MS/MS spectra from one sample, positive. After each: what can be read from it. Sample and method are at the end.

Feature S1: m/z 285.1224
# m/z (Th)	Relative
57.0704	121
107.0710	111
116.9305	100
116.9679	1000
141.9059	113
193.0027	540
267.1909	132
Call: Fragments with one fitting formula: 107.0710 C4H11O3+, 57.0704 C4H9+. RT 1471 s.

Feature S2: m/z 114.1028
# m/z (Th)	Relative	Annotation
58.0660	35
71.0610	1000	C3H7N2+
72.0450	51
72.0814	89	C4H10N+
88.9373	39
96.0811	135
114.1029	661	C5H12N3+ (precursor)
Call: Likely formula C5H11N3 ([M+H]+, ion C5H12N3+). RT 1488 s.

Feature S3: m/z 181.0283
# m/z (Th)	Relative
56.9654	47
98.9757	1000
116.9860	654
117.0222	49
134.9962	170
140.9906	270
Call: Probably not a sample metabolite as such: calcium adduct ion, CaC6H9N2O2+. RT 1488 s.

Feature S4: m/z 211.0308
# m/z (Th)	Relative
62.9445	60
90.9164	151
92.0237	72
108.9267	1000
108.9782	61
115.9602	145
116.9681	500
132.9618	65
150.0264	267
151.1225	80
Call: Reads as inorganic or metal-containing ion. RT 1498 s.

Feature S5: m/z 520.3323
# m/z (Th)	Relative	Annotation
89.0602	1000	C4H9O2+
92.0211	162
133.0860	592	C6H13O3+
136.9423	42
177.1119	77	C8H17O4+
353.3625	41
354.6688	43
371.0766	53
503.3057	561	C22H47O12+
520.3301	96	C22H50NO12+ (precursor)
Call: [M+NH4]+ of C22H46O12; best candidate, uncertain: undecaethylene glycol, OCCOCCOCCOCCOCCOCCOCCOCCOCCOCCOCCO. Class: Organooxygen compounds. RT 1486 s.
Possible structures for C22H46O12 [M+NH4]+ (probability): undecaethylene glycol, OCCOCCOCCOCCOCCOCCOCCOCCOCCOCCOCCO, p=0.61; none of these, p=0.39

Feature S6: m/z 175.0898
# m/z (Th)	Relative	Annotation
86.0062	107	C3H4NS+
88.0220	1000	C3H6NS+
88.9370	53
92.0194	54
92.9320	272
98.0968	314	C6H12N+
116.9681	769
130.0321	782	C5H8NOS+
133.9581	182
156.1383	312
Call: Likely formula C7H14N2OS ([M+H]+, ion C7H15N2OS+). RT 1493 s.
Possible structures for C7H14N2OS [M+H]+ (probability): N,N-dimethylmorpholine-4-carbothioamide, CN(C)C(=S)N1CCOCC1, p=0.39; none of these, p=0.61

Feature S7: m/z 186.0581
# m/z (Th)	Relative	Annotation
57.0705	5
84.9602	43
88.0220	13	C3H6NS+
93.0576	44	C6H7N+•
106.0654	162	C7H8N+
121.9661	8
130.1590	18
168.0473	46	C8H10NOS+
186.0579	1000	C8H12NO2S+ (precursor)
Call: Ion formula probably C8H12NO2S+. RT 1492 s.

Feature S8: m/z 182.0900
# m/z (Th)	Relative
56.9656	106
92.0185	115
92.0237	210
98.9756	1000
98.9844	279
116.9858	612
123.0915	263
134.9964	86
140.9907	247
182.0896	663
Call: Ion formula probably C6H13N3NaO2+. Another ion of the same compound would help confirm this. Much of the strong signal is not assigned to this ion. RT 1489 s.

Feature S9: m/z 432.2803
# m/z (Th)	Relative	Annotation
89.0602	1000	C4H9O2+
90.9768	68
92.0206	314
116.9682	312
133.0858	450	C6H13O3+
177.1123	228	C8H17O4+
182.0393	59
195.0365	122
283.2574	74
415.2535	591	C18H39O10+
Call: [M+NH4]+ of C18H38O10; best candidate, uncertain: Nonaethylene glycol, OCCOCCOCCOCCOCCOCCOCCOCCOCCO. RT 1491 s.
Possible structures for C18H38O10 [M+NH4]+ (probability): Nonaethylene glycol, OCCOCCOCCOCCOCCOCCOCCOCCOCCO, p=0.55; none of these, p=0.45

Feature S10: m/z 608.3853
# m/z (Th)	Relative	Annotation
87.0447	65	C4H7O2+
89.0600	1000	C4H9O2+
133.0860	493	C6H13O3+
163.1648	65
217.0183	67
223.9442	58
291.1719	72
367.3272	82
591.3568	242
608.3836	102	C26H58NO14+ (precursor)
Call: [M+NH4]+ of C26H54O14; best candidate, uncertain: HO-PEG13-OH, OCCOCCOCCOCCOCCOCCOCCOCCOCCOCCOCCOCCOCCO. Class: Organooxygen compounds. RT 1489 s.
Possible structures for C26H54O14 [M+NH4]+ (probability): HO-PEG13-OH, OCCOCCOCCOCCOCCOCCOCCOCCOCCOCCOCCOCCOCCO, p=0.68; none of these, p=0.32

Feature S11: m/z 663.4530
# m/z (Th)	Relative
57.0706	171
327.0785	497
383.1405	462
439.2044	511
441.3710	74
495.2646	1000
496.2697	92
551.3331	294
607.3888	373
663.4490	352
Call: Ion formula probably C42H64O4P+. A better scan would help confirm this. RT 1474 s.

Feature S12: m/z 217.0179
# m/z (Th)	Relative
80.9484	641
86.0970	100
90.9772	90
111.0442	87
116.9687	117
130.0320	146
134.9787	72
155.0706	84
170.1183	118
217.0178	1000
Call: Fragments with one fitting formula: 111.0442 C6H7O2+. RT 1494 s.

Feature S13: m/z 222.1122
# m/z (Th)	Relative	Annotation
58.0659	409	C3H8N+
91.0546	176	C7H7+
98.9758	413
116.9861	302
118.9838	157
119.0492	462	C8H7O+
135.0439	177	C8H7O2+
163.0754	102	C10H11O2+
178.1224	381	C11H16NO+
222.1117	1000	C12H16NO3+ (precursor)
Call: Ion formula probably C12H16NO3+. RT 1488 s.

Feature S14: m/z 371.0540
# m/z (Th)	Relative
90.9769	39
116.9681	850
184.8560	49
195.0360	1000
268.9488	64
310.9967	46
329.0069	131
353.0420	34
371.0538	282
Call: Reads as metal adduct ion. RT 1477 s.

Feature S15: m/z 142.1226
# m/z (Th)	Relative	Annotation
58.0659	351	C3H8N+
60.0452	52	C2H6NO+
71.0610	58
72.0450	32
83.0860	91	C6H11+
84.0813	1000	C5H10N+
92.0249	38
100.1125	53	C6H14N+
142.1225	645	C8H16NO+ (precursor)
Call: Likely formula C8H15NO ([M+H]+, ion C8H16NO+). RT 1469 s.

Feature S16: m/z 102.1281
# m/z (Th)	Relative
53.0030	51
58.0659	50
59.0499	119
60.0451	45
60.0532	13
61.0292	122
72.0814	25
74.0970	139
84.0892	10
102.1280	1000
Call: Ion formula probably C6H16N+. RT 1496 s.

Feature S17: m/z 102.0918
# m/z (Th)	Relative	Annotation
53.0030	381
58.0658	258	C3H8N+
59.0499	1000	C3H7O+
60.0452	292	C2H6NO+
61.0292	654
67.9900	71
72.0813	126	C4H10N+
74.0970	783	C4H12N+
84.0893	71
102.0918	220	C5H12NO+ (precursor)
Call: Ion formula probably C5H12NO+. RT 1495 s.

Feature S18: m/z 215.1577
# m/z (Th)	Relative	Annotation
74.0970	1000	C4H12N+
83.0861	78	C6H11+
88.0221	84	C3H6NS+
95.0860	48	C7H11+
106.0657	74	C7H8N+
116.0528	252	C5H10NS+
129.9101	48
215.1565	199	C11H23N2S+ (precursor)
Call: [M+H]+ of C11H22N2S; best candidate, uncertain: 3-cyclohexyl-1,1-diethylthiourea, CCN(CC)C(=S)NC1CCCCC1. Class: Thioureas. RT 1482 s.
Possible structures for C11H22N2S [M+H]+ (probability): 3-cyclohexyl-1,1-diethylthiourea, CCN(CC)C(=S)NC1CCCCC1, p=0.58; none of these, p=0.42

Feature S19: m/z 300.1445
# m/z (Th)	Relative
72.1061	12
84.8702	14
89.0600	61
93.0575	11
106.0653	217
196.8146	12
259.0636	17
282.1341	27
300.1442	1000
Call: Losses from the precursor: H2O to 282.1341. Ranked ion formulas (unconfirmed): C14H22NO6+, score 0.88. If right, neutral C14H21NO6, [M+H]+. Under C14H22NO6+: peaks explained: 282.1341 C14H20NO5+, 106.0653 C7H8N+, 89.0600 C4H9O2+. RT 1485 s.

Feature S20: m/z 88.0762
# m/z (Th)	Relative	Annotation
70.0658	316	C4H8N+
72.0450	131	C3H6NO+
72.0813	21
72.9986	16
88.0762	1000	C4H10NO+ (precursor)
Call: Likely formula C4H9NO ([M+H]+, ion C4H10NO+). RT 1491 s.

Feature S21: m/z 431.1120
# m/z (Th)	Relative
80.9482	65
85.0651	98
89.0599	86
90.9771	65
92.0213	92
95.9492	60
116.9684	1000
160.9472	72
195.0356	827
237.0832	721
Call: Fragments with one fitting formula: 89.0599 C4H9O2+, 85.0651 C5H9O+. RT 1471 s.

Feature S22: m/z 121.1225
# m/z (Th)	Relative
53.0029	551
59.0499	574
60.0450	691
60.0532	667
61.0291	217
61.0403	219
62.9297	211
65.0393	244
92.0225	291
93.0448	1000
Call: Not annotated. RT 1483 s.

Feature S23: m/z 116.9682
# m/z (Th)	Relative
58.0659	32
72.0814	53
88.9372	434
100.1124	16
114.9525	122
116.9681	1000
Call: Reads as inorganic or metal-containing ion. RT 1473 s.

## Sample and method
Organism: Homo sapiens
MS platform: Q-Exactive MS
Study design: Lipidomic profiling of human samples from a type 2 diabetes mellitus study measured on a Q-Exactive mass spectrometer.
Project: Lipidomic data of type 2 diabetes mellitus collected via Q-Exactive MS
